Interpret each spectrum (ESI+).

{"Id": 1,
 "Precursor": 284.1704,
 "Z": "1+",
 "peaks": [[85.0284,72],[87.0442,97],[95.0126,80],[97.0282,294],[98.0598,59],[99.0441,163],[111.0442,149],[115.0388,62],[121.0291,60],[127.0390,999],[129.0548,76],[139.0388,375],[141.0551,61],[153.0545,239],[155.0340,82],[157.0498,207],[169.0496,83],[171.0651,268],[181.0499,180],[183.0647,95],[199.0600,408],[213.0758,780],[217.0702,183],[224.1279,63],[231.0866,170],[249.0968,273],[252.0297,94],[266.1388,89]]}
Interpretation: Not annotated. Eluted at 53 s.

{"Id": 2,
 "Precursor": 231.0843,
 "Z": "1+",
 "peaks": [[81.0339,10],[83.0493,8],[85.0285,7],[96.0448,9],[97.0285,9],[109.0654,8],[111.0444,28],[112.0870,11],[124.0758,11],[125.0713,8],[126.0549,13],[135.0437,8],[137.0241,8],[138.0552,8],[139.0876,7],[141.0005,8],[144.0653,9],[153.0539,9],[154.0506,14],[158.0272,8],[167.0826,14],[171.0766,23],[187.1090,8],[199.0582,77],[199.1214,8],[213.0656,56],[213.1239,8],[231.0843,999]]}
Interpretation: Composition C8H16NaO6+; not identified further. This scan alone may not settle the call. Eluted at 58 s.

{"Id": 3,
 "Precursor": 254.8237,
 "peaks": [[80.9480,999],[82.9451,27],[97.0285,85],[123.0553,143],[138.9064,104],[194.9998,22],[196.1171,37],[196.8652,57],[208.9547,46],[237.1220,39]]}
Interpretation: Reads as inorganic or metal-containing ion. Estimated probability 0.80. Eluted at 39 s.

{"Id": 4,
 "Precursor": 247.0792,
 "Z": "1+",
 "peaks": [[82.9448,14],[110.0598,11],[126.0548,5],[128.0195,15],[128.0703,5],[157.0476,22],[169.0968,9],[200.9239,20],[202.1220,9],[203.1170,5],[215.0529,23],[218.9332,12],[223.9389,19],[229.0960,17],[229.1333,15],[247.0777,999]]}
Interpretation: Precursor loses CH4O to 215.0529. Small ions: 126.0548 C6H8NO2+. Eluted at 40 s.

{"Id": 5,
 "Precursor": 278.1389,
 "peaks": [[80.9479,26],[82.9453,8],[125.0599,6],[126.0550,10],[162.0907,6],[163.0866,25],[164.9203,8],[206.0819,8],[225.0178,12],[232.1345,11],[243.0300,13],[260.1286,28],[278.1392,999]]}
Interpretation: Best ion formula, uncertain: C15H20NO4+. Eluted at 42 s.

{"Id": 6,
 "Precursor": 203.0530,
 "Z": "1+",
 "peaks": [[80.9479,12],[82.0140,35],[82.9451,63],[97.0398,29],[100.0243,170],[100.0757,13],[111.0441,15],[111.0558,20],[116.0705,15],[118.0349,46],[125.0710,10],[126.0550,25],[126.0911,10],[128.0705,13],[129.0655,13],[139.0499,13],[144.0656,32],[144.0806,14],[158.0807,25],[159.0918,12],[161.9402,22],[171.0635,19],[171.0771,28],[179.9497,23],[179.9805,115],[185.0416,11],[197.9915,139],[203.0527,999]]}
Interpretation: Best ion formula, uncertain: C6H12NaO6+. This spectrum alone may not be enough to confirm it. Eluted at 39 s.

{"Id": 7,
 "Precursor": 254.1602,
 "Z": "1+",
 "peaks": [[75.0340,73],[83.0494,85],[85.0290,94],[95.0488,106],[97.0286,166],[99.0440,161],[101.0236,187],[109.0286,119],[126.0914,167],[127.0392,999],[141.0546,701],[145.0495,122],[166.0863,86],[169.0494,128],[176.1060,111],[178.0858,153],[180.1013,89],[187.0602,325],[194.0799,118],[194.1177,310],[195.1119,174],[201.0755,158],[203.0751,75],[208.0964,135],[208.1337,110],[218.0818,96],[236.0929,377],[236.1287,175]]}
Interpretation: Not annotated. Eluted at 55 s.

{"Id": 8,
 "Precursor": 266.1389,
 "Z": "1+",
 "peaks": [[83.0499,7,"C5H7O+"],[95.0494,6,"C6H7O+"],[96.0442,7,"C5H6NO+"],[110.0603,7,"C6H8NO+"],[111.0442,6,"C6H7O2+"],[111.0551,8],[124.0393,10,"C6H6NO2+"],[126.0546,6,"C6H8NO2+"],[150.0910,7,"C9H12NO+"],[156.0655,9,"C7H10NO3+"],[176.1070,6,"C11H14NO+ loss of C3H6O3"],[194.1180,31,"C11H16NO2+ loss of C3H4O2"],[202.0865,7,"C12H12NO2+ loss of C2H8O2"],[202.1231,10,"C13H16NO+ loss of CH2O2 + H2O"],[204.1022,9,"C12H14NO2+ loss of C2H6O2"],[206.1182,22,"C12H16NO2+ loss of C2H4O2"],[207.1119,8],[208.0969,6,"C11H14NO3+ loss of C3H6O"],[220.0963,7,"C12H14NO3+ loss of C2H6O"],[220.1324,10,"C13H18NO2+ loss of CH2O2"],[221.0924,7],[230.0816,7],[230.1187,8],[248.0881,38],[248.1294,28],[248.1666,7],[249.0912,6],[266.1394,999,"precursor"]]}
Interpretation: Composition C14H20NO4+; not identified further. Estimated probability 0.98. Eluted at 59 s.

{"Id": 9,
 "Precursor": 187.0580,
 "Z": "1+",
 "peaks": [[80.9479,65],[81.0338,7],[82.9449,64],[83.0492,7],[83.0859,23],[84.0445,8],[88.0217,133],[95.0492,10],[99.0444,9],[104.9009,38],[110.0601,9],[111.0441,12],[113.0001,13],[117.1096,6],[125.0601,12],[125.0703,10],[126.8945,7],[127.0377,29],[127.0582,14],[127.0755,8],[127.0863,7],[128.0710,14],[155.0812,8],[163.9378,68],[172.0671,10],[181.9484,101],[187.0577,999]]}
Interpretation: Best ion formula, uncertain: C6H12NaO5+. Another ion of the same compound would help confirm this. Eluted at 40 s.

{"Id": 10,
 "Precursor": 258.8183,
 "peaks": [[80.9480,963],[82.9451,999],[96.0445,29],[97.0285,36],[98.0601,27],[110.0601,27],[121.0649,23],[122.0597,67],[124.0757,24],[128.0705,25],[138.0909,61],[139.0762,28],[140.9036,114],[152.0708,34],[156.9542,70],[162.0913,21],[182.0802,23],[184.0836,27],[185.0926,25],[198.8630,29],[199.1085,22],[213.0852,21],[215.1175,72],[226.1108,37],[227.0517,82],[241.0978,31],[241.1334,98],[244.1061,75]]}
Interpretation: Reads as inorganic or metal-containing ion. Estimated probability 0.80. Eluted at 39 s.

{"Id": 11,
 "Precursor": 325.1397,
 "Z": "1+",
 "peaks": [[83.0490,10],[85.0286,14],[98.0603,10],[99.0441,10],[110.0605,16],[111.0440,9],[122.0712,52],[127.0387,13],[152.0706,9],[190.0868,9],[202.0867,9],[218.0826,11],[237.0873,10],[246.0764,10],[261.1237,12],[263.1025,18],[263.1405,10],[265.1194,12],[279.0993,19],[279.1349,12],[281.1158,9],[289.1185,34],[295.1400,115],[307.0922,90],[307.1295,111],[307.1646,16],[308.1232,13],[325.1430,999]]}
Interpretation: Precursor loses H2O to 307.1295, 2 H2O to 289.1185, C2H4O2 to 265.1194, CH2O2 + H2O to 261.1237. Small ions: 152.0706 C8H10NO2+, 122.0712 C6H8N3+, 111.0440 C6H7O2+, 110.0605 C6H8NO+, 99.0441 C5H7O2+, 98.0603 C5H8NO+, 85.0286 C4H5O2+, 83.0490 C5H7O+. Eluted at 60 s.

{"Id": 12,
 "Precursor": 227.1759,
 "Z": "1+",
 "peaks": [[83.0855,49,"C6H11+"],[86.0602,62,"C4H8NO+"],[97.0286,25],[100.1121,999,"C6H14N+"],[139.0866,30],[182.0811,43],[209.0924,36],[209.1288,36],[209.1649,348,"C12H21N2O+ loss of H2O"],[210.0762,67],[227.1753,513,"precursor"]]}
Interpretation: Likely formula C12H22N2O2 ([M+H]+, ion C12H23N2O2+). Estimated probability 0.81. Eluted at 55 s.
Structure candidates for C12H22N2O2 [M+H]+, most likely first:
- 1,8-diazacyclotetradecane-2,7-dione, O=C1CCCCC(=O)NCCCCCCN1 0.37
- something else 0.63

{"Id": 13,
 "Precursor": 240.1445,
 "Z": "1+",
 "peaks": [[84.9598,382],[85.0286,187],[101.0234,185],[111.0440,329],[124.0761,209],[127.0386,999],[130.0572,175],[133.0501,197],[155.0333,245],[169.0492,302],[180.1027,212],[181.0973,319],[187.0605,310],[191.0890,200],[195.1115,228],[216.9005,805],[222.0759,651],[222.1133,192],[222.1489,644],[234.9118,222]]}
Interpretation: No confident match or formula. Eluted at 43 s.

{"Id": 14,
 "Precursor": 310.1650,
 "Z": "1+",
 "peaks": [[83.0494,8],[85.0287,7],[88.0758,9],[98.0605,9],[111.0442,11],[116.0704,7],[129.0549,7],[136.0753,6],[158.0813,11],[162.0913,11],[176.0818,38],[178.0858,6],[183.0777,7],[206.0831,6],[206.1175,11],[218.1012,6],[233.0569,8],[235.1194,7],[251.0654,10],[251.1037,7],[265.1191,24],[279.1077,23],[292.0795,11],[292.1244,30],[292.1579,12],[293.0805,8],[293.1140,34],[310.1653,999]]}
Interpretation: Best ion formula, uncertain: C16H24NO5+. Another ion of the same compound would help confirm this. Eluted at 60 s.

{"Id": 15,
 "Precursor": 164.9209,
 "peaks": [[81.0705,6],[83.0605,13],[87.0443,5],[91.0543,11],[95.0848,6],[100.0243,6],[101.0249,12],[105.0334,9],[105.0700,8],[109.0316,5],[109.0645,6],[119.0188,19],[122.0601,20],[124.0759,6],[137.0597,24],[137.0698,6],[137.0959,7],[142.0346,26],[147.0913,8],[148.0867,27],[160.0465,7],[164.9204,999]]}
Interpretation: No confident match or formula. Eluted at 40 s.

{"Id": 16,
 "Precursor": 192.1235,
 "peaks": [[84.0809,61,"C5H10N+"],[86.0602,159,"C4H8NO+"],[88.0757,149,"C4H10NO+"],[98.0601,227,"C5H8NO+ loss of C3H10O3"],[98.0965,51,"C6H12N+ loss of C2H6O4"],[99.0441,143,"C5H7O2+ loss of C3H11NO2"],[100.0758,125,"C5H10NO+ loss of C3H8O3"],[102.0549,64,"C4H8NO2+ loss of C4H10O2"],[104.0706,118,"C4H10NO2+ loss of C4H8O2"],[105.0700,111],[112.0757,172,"C6H10NO+ loss of C2H8O3"],[113.0596,107,"C6H9O2+ loss of C2H9NO2"],[114.0913,94,"C6H12NO+ loss of C2H6O3"],[116.0708,57,"C5H10NO2+ loss of C3H8O2"],[118.0862,999,"C5H12NO2+ loss of C3H6O2"],[128.0193,176],[128.1071,47,"C7H14NO+ loss of CH2O2 + H2O"],[132.1017,76,"C6H14NO2+ loss of C2H4O2"],[133.0648,375],[142.0862,82,"C7H12NO2+ loss of CH6O2"],[146.0966,90],[156.1020,124,"C8H14NO2+ loss of 2 H2O"],[160.0849,127],[160.0983,186],[174.1126,319,"C8H16NO3+ loss of H2O"],[174.1277,99],[174.1485,102],[192.1222,857,"precursor"]]}
Interpretation: Likely formula C8H17NO4 ([M+H]+, ion C8H18NO4+). Estimated probability 0.90. Eluted at 39 s.

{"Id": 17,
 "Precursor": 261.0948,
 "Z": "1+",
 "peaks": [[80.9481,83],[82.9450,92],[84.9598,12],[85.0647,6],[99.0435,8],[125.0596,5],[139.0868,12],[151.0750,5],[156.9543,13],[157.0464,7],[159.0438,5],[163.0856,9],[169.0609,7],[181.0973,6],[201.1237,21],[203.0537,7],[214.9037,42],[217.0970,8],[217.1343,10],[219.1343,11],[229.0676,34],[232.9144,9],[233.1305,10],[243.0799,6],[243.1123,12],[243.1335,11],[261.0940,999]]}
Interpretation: Precursor loses CH4O to 229.0676. Small ions: 169.0609 C7H9N2O3+, 139.0868 C7H11N2O+, 125.0596 C7H9O2+, 85.0647 C5H9O+. Eluted at 41 s.

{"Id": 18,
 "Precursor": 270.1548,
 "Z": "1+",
 "peaks": [[81.0338,28],[97.0284,66,"C5H5O2+"],[99.0443,34],[108.0806,109,"C7H10N+"],[109.0646,42,"C7H9O+"],[113.0233,62,"C5H5O3+"],[115.0390,33],[126.0914,999,"C7H12NO+"],[127.0389,444,"C6H7O3+"],[129.0907,28],[167.0349,33],[185.0443,115],[199.0601,149],[208.0599,34],[217.0696,40],[220.0213,26],[235.0812,52],[238.0351,50],[252.0502,54]]}
Interpretation: Best ion formula, uncertain: C10H24NO7+. Another ion of the same compound would help confirm this. Estimated probability 0.57. Eluted at 47 s.

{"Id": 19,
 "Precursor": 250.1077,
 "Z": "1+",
 "peaks": [[97.0281,8,"C5H5O2+"],[98.0602,11,"C5H8NO+"],[110.0606,9,"C6H8NO+"],[111.0440,23,"C6H7O2+"],[124.0759,9,"C7H10NO+"],[125.0599,10,"C7H9O2+"],[126.0550,23,"C6H8NO2+"],[127.0389,9,"C6H7O3+"],[128.0703,18,"C6H10NO2+"],[138.0551,40,"C7H8NO2+"],[148.0624,8],[152.0712,17,"C8H10NO2+ loss of C5H6O2"],[164.0703,9,"C9H10NO2+ loss of C4H6O2"],[168.0660,21,"C8H10NO3+ loss of C5H6O"],[176.0705,9,"C10H10NO2+ loss of C3H6O2"],[176.1073,9,"C11H14NO+ loss of C2H2O3"],[178.0496,36,"C9H8NO3+ loss of C4H8O"],[182.0815,25,"C9H12NO3+ loss of C4H4O"],[186.0760,8,"C8H12NO4+ loss of C5H4"],[188.1077,23,"C12H14NO+ loss of CH2O3"],[189.9792,41],[200.0710,34,"C12H10NO2+ loss of CH6O2"],[200.0909,11,"C9H14NO4+ loss of C4H2"],[204.1031,46],[232.0792,120],[232.1005,29],[232.1181,13],[250.1077,999,"precursor"]]}
Interpretation: Composition C13H16NO4+; not identified further. Estimated probability 0.99. Eluted at 55 s.

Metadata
Source given for the study: environmental samples
MS platform: Q Exactive
Extract: solid phase extraction (PPL), methanol
Material: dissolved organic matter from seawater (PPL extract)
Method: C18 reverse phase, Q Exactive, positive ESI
Study: Lab ETNP 2017 and 2018
